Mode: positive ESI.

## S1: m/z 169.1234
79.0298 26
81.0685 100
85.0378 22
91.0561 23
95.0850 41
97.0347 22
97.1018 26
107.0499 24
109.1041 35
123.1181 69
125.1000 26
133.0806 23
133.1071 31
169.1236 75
Tentative composition C10H17O2+. Observed at 6.3 min.

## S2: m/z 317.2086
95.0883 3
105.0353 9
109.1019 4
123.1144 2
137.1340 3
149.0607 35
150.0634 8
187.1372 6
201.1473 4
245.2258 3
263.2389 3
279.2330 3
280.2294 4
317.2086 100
Tentative composition C20H29O3+. This scan alone may not settle the call. (p = 0.69). Observed at 6.2 min.
Assigned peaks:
  105.0353: C7H5O+
  109.1019: C8H13+
  137.1340: C10H17+ loss of C10H12O3
  149.0607: C9H9O2+ loss of C11H20O
  201.1473: C11H21O3+ loss of C9H8
  245.2258: C18H29+ loss of C2O3
  317.2086: precursor

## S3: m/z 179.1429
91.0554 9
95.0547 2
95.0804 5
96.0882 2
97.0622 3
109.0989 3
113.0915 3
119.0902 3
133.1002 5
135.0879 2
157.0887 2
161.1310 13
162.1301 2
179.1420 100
Ion C12H19O+, likely [M+H]+ of C12H18O; structure open. Observed at 6.1 min.

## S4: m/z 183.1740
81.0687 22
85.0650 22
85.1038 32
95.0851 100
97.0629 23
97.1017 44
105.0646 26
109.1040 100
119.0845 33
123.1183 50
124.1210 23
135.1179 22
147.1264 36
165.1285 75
Ion C12H23O+, likely [M+H]+ of C12H22O; structure open. Observed at 6.3 min.

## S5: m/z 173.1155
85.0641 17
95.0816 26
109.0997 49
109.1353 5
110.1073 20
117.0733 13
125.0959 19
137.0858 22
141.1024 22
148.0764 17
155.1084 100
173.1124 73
Formula candidates: C9H17O3+, score 0.89. If right, neutral C9H16O3, [M+H]+. If C9H17O3+: assigned ions: 155.1084 C9H15O2+, 125.0959 C8H13O+, 109.0997 C8H13+, 85.0641 C5H9O+. Mass differences fit CH2O2 + H2O to 109.0997. Observed at 6.3 min.

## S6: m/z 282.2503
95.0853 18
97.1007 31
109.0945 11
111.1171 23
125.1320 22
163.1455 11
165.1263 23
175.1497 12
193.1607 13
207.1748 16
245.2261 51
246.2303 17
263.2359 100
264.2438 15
Ion C18H33O2+, likely [M+H]+ of C18H32O2; structure open. What was isolated is the M+1 isotope of that ion. (p = 0.93). Observed at 6.2 min.

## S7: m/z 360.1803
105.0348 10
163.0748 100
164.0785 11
[M+NH4]+ of C20H22O5; best candidate, uncertain: Di(propylene glycol) dibenzoate, CC(COCC(C)OC(=O)c1ccccc1)OC(=O)c1ccccc1. Class: Benzene and substituted derivatives. (p = 0.63). Observed at 6.1 min.
Possible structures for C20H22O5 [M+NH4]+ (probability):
  0.63 Di(propylene glycol) dibenzoate, CC(COCC(C)OC(=O)c1ccccc1)OC(=O)c1ccccc1
  0.14 2-(2-benzoyloxypropoxy)propyl benzoate, CC(COC(=O)c1ccccc1)OCC(C)OC(=O)c1ccccc1
  0.06 2-(1-benzoyloxypropan-2-yloxy)propyl benzoate, CC(COC(=O)c1ccccc1)OC(C)COC(=O)c1ccccc1
  0.04 3-(3-benzoyloxypropoxy)propyl benzoate, O=C(OCCCOCCCOC(=O)c1ccccc1)c1ccccc1
  0.13 something else
Assigned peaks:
  105.0348: C7H5O+
  163.0748: C10H11O2+ loss of C10H15NO3

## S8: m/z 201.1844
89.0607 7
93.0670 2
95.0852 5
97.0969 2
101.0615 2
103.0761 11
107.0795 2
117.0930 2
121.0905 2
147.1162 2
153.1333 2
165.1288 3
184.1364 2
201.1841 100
Ion C12H25O2+, likely [M+H]+ of C12H24O2; structure open. Observed at 6.3 min.

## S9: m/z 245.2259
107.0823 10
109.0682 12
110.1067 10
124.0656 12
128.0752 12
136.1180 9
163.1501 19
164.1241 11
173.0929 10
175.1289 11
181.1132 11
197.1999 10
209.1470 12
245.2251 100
Tentative composition C18H29+. This scan alone may not settle the call. Observed at 6.2 min.

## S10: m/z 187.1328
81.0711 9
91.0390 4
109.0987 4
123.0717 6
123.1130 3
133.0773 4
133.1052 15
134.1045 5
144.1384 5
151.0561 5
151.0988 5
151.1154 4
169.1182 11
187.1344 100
Ion formula C10H19O3+; adduct and structure open. This scan alone may not settle the call. Observed at 6.2 min.

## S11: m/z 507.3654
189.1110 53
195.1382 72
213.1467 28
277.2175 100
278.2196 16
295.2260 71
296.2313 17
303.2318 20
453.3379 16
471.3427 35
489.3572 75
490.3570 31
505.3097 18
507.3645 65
Tentative composition C30H51O6+. (p = 0.78). Observed at 6.0 min.
Possible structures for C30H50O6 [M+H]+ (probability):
  0.19 CC1(C)CC2C3=CCC4C5(C)CCC(O)C(C)(C)C5CCC4(C)C3(C)C(O)C(O)C2(CO)C(O)C1O
  0.05 Fasciculol I, CC(C)(O)C(O)CCC(CO)C1CCC2(C)C3=C(CC(=O)C12C)C1(C)CC(O)C(O)C(C)(C)C1CC3
  0.76 something else
Assigned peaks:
  189.1110: C9H17O4+
  195.1382: C12H19O2+
  213.1467: C12H21O3+
  277.2175: C18H29O2+
  295.2260: C18H31O3+
  303.2318: C20H31O2+
  453.3379: C30H45O3+ loss of 3 H2O
  471.3427: C30H47O4+ loss of 2 H2O
  489.3572: C30H49O5+ loss of H2O
  507.3645: precursor

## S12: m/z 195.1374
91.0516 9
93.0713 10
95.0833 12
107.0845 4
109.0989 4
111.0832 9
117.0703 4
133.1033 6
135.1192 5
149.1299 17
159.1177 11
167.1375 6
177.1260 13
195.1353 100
Mass differences fit H2O to 177.1260, 2 H2O to 159.1177. Small ions: 93.0713 C7H9+. Observed at 6.0 min.

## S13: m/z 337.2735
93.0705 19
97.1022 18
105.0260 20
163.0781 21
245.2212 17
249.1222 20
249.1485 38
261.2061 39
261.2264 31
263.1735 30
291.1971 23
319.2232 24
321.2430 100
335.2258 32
Tentative composition C21H37O3+. Observed at 6.2 min.

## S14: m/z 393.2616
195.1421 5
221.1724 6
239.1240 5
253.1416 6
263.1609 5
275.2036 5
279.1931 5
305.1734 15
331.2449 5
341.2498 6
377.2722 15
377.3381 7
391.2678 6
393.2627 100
Tentative composition C23H37O5+. Another ion of the same compound would help confirm this. Observed at 6.2 min.

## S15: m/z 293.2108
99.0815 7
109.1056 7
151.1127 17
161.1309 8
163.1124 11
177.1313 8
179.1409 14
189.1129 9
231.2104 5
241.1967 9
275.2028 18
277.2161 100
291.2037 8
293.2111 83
Ion C18H29O3+, likely [M+H]+ of C18H28O3; structure open. Observed at 6.3 min.

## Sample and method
Source: Homo sapiens
Mass spectrometer: maXis
Study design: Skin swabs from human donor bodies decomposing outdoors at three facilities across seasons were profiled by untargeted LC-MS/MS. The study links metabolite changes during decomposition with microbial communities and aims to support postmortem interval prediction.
Extract: 80% methanol
Clinical group: deceased
Method: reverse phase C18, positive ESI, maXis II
Treatment: decomposition of donor body outdoors
Material: skin swab
Project: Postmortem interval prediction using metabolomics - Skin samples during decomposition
